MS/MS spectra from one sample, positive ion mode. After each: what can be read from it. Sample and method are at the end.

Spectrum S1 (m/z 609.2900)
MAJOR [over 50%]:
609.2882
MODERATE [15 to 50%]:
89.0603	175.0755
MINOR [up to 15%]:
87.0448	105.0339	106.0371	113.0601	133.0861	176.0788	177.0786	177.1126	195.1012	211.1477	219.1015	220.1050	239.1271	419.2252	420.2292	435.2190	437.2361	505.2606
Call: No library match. No formula scored well. Fragments with one fitting formula: 89.0603 C4H9O2+, 87.0448 C4H7O2+. Possible markers: 89.0603 (polyethylene glycol unit). RT = 11.4 min

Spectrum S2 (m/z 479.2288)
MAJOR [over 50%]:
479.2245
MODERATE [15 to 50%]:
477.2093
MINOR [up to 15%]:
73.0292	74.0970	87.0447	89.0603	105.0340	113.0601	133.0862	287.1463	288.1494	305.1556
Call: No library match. No formula scored well. Fragments with one fitting formula: 89.0603 C4H9O2+, 87.0447 C4H7O2+. Possible markers: 89.0603 (polyethylene glycol unit). RT = 11.4 min

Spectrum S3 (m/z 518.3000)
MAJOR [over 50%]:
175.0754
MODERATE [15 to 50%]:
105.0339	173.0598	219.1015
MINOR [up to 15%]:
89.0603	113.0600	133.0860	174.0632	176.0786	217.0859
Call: Tentative composition C25H44NO10+. Confidence 0.53. RT = 11.5 min.
Annotated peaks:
- 89.0603 = C4H9O2+
- 105.0339 = C7H5O+
- 113.0600 = C6H9O2+
- 173.0598 = C11H9O2+
- 175.0754 = C11H11O2+
- 217.0859 = C13H13O3+
- 219.1015 = C13H15O3+

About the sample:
Species: Theonella swinhoei
Acquired on: Q Exactive
Study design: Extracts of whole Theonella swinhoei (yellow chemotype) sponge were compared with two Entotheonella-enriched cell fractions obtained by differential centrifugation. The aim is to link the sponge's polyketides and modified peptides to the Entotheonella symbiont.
Strain: yellow chemotype
Title: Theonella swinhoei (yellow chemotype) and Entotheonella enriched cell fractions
